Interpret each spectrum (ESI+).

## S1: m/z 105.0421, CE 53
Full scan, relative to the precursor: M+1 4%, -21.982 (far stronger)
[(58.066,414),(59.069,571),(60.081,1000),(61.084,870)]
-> Composition C4H6N2Na+; not identified further. Another ion of the same compound would help confirm this. Retention 28.7 min.

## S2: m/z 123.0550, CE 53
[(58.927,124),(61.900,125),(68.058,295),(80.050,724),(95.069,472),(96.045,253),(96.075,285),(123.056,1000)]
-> Nicotinamide, NC(=O)c1cccnc1; C6H6N2O, [M+H]+. No standard was run. The spectrum may be mixed. Retention 28.7 min.

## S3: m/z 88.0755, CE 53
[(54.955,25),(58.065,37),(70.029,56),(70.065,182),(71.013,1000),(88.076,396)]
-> Ion C4H10NO+, likely [M+H]+ of C4H9NO; structure open. Much of the strong signal is not assigned to this ion. The spectrum may be mixed. Retention 28.6 min.

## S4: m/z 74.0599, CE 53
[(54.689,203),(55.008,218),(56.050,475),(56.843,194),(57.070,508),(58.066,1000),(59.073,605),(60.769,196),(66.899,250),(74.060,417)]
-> Ion C3H8NO+, likely [M+H]+ of C3H7NO; structure open. The spectrum may be mixed. Retention 28.6 min.

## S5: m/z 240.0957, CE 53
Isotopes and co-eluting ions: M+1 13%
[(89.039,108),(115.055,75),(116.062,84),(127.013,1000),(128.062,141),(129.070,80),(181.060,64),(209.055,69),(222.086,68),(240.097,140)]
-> Composition C13H17ClNO+; not identified further. The selected precursor is its M+2 isotope peak. Retention 28.6 min.

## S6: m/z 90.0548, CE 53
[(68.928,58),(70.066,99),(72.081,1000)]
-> Composition C3H8NO2+; not identified further. Much of the strong signal is not assigned to this ion. Retention 28.7 min.

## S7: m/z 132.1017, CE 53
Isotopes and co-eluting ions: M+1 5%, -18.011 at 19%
[(69.070,176) "C5H9+",(86.097,1000) "C5H12N+",(91.029,160),(112.119,166)]
-> Ion C6H14NO2+, likely [M+H]+ of C6H13NO2; structure open. Class: Carboxylic acids and derivatives. Retention 28.7 min.
Structure candidates for C6H13NO2 [M+H]+, most likely first: Isoleucine, CCC(C)C(N)C(=O)O, p=0.30 | Leucine, CC(C)CC(N)C(=O)O, p=0.11 | Norleucine, CCCCC(N)C(=O)O, p=0.08 | other, p=0.51

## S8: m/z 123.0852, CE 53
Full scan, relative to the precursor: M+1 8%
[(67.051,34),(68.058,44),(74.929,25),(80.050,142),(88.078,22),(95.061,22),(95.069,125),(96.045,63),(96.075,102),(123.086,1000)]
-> Losses from the precursor: HCN to 96.075. Retention 28.6 min.

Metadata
Sample origin: Rattus norvegicus
Acquired on: Thermo Q Exactive Orbitrap
Study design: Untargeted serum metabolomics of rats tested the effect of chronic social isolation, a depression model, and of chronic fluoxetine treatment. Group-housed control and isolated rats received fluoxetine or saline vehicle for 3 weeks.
Treatment: vehicle (saline)
Material: serum
Time: 3 weeks treatment
Health: control (group housed)
Sample metadata: group: Control
Dataset: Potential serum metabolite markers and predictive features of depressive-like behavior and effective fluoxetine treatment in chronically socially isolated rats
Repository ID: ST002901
